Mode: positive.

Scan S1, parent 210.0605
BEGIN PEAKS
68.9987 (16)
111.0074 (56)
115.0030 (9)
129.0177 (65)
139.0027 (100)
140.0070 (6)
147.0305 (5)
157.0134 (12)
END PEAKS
Likely Citric acid, O=C(O)CC(O)(CC(=O)O)C(=O)O (C6H8O7, [M+NH4]+). Likely class: Carboxylic acids and derivatives. (p = 0.79). RT 22 s.
Candidates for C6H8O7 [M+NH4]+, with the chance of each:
  79% Citric acid, O=C(O)CC(O)(CC(=O)O)C(=O)O
  21% other
Peaks:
  m/z 111.0074 C5H3O3+ (CH9NO4 lost)
  m/z 115.0030 C4H3O4+ (C2H9NO3 lost)
  m/z 129.0177 C5H5O4+ (CH7NO3 lost)
  m/z 157.0134 C6H5O5+ (2 H2O + NH3 lost)

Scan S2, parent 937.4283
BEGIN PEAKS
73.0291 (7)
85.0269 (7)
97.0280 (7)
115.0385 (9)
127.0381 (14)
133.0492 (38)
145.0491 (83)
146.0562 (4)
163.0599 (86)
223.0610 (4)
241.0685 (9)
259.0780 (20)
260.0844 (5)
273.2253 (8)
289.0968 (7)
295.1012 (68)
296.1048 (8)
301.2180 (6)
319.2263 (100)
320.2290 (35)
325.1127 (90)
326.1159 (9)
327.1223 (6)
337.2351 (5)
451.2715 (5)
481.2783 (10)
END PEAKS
[M+H]+ of C43H68O22; a weak lead is C=C1CC23CCC4C(C)(C(=O)OC5OC(CO)C(O)C(O)C5O)CCCC4(C)C2CCC1(OC1OC(CO)C(O)C(OC2OCC(O)C(O)C2O)C1OC1OC(CO)C(O)C(O)C1O)C3 or something close to it. Likely class: Prenol lipids. (p = 0.52). RT 294 s.
Candidates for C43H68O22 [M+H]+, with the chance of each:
  9% C=C1CC23CCC4C(C)(C(=O)OC5OC(CO)C(O)C(O)C5O)CCCC4(C)C2CC(OC2OC(CO)C(O)C(OC4OC(CO)C(O)C(O)C4O)C2OC2OCC(O)C(O)C2O)C1C3
  8% C=C1CC23CCC4C(C)(C(=O)OC5OC(CO)C(O)C(O)C5O)CCCC4(C)C2CCC1(OC1OC(CO)C(O)C(OC2OC(CO)C(O)C(O)C2O)C1OC1OCC(O)C(O)C1O)C3
  5% C=C1CC23CCC4C(C)(C(=O)OC5OC(CO)C(O)C(O)C5O)CCCC4(C)C2CCC1(OC1OC(CO)C(O)C(OC2OCC(O)C(O)C2O)C1OC1OC(CO)C(O)C(O)C1O)C3
  4% C=C1CC23CCC4C(C)(C(=O)OC5OC(COC6OCC(O)C(O)C6O)C(O)C(O)C5O)CCCC4(C)C2CCC1(OC1OC(CO)C(O)C(O)C1OC1OC(CO)C(O)C(O)C1O)C3
  3% C=C1CC23CCC4C(C)(C(=O)OC5OC(CO)C(O)C(OC6OC(CO)C(O)C(O)C6O)C5OC5OCC(O)C(O)C5O)CCCC4(C)C2CCC1(OC1OC(CO)C(O)C(O)C1O)C3
  71% other
Peaks:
  m/z 73.0291 C3H5O2+
  m/z 97.0280 C5H5O2+
  m/z 115.0385 C5H7O3+
  m/z 127.0381 C6H7O3+
  m/z 133.0492 C5H9O4+
  m/z 145.0491 C6H9O4+
  m/z 163.0599 C6H11O5+
  m/z 223.0610 C11H11O5+
  m/z 295.1012 C11H19O9+
  m/z 319.2263 C20H31O3+
  m/z 325.1127 C12H21O10+
  m/z 327.1223 C19H19O5+
  m/z 337.2351 C20H33O4+
  m/z 481.2783 C26H41O8+

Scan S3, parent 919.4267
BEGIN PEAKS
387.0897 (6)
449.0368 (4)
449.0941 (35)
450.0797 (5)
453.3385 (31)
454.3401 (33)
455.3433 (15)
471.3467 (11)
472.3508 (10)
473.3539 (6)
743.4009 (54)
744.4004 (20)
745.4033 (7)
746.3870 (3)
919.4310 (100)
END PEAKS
Ion formula probably C45H68NaO18+. Another ion of the same compound would help confirm this. (p = 0.87). RT 323 s.
Peaks:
  m/z 454.3401 C28H47NaO3+•
  m/z 471.3467 C30H47O4+
  m/z 472.3508 C28H49NaO4+•
  m/z 744.4004 C39H61NaO12+•
  m/z 919.4310 C45H68NaO18+ precursor

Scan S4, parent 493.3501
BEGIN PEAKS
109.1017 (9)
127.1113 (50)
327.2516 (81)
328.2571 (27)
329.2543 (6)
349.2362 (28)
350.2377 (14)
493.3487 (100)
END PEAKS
Ion formula probably C27H50NaO6+. RT 617 s.
Peaks:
  m/z 109.1017 C8H13+
  m/z 127.1113 C8H15O+
  m/z 349.2362 C19H34NaO4+ (C8H16O2 lost)
  m/z 493.3487 C27H50NaO6+ precursor

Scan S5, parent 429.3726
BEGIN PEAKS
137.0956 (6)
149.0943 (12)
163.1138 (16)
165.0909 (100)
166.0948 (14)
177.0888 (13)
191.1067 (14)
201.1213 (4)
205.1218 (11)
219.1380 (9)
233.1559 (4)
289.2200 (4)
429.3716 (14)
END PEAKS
Composition C29H49O2+; not identified further. Likely class: Prenol lipids. This scan alone may not settle the call. (p = 0.94). RT 639 s.
Candidates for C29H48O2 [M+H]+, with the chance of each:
  30% C=C(C)CCCC(C)CCCC(C)CCCC1(C)CCc2c(C)c(O)c(C)c(C)c2O1
  3% C=C(C)C(CCC(C)CCCC(C)C)CCC1(C)CCc2c(C)c(O)c(C)c(C)c2O1
  67% other
Peaks:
  m/z 137.0956 C9H13O+
  m/z 165.0909 C10H13O2+
  m/z 191.1067 C12H15O2+
  m/z 205.1218 C13H17O2+
  m/z 219.1380 C14H19O2+
  m/z 429.3716 C29H49O2+ precursor

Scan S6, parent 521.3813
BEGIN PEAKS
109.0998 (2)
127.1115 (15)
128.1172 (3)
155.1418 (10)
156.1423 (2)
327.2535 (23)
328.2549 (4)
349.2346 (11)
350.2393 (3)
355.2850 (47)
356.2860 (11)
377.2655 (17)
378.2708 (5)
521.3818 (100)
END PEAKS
Ion formula probably C29H54NaO6+. RT 644 s.
Peaks:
  m/z 127.1115 C8H15O+
  m/z 327.2535 C19H35O4+ (C10H19NaO2 lost)
  m/z 349.2346 C19H34NaO4+ (C10H20O2 lost)
  m/z 355.2850 C21H39O4+ (C8H15NaO2 lost)
  m/z 377.2655 C21H38NaO4+ (C8H16O2 lost)
  m/z 521.3818 C29H54NaO6+ precursor

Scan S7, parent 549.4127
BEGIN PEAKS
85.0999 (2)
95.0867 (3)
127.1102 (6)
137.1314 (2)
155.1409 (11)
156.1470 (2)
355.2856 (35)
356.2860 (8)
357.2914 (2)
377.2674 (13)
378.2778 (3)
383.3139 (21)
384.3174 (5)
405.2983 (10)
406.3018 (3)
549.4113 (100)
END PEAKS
Likely formula C31H58O6 ([M+Na]+, ion C31H58NaO6+). Likely class: Glycerolipids. This scan alone may not settle the call. (p = 0.92). RT 670 s.
Peaks:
  m/z 137.1314 C10H17+
  m/z 355.2856 C21H39O4+ (C10H19NaO2 lost)
  m/z 377.2674 C21H38NaO4+ (C10H20O2 lost)
  m/z 405.2983 C23H42NaO4+ (C8H16O2 lost)
  m/z 549.4113 C31H58NaO6+ precursor

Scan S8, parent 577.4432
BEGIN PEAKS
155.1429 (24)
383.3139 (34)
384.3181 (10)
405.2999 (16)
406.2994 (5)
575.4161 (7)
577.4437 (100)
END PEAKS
Ion formula probably C33H62NaO6+. RT 700 s.
Peaks:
  m/z 155.1429 C10H19O+
  m/z 577.4437 C33H62NaO6+ precursor

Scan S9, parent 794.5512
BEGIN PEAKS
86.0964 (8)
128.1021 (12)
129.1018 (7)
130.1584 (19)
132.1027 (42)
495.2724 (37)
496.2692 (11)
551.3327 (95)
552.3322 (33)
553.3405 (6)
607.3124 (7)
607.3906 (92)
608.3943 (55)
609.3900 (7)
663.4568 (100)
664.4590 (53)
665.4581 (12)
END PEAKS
By mass alone: 130.1584 C8H20N+, 86.0964 C5H12N+. RT 708 s.

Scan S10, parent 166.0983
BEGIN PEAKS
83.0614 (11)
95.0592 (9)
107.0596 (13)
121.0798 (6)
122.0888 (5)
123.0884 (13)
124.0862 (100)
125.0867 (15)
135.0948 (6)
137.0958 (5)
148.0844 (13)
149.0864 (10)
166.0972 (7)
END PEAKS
Likely formula C8H11N3O ([M+H]+, ion C8H12N3O+). This scan alone may not settle the call. (p = 0.84). RT 788 s.
Peaks:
  m/z 107.0596 C6H7N2+ (C2H5NO lost)
  m/z 124.0862 C6H10N3+ (C2H2O lost)
  m/z 166.0972 C8H12N3O+ precursor

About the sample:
Source given for the study: food metagenome
MS platform: maXis
Preparation in this study: Standard global foodomics ethanol extraction; C18 reversed-phase UHPLC; Bruker maXis Impact QTOF, positive polarity LC-MS/MS.
Beverage category: coconut
Material: bai antioxidant cocofusion
Method: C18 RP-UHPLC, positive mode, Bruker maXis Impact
Extract: ethanol extraction
Dataset: GFOP beverage
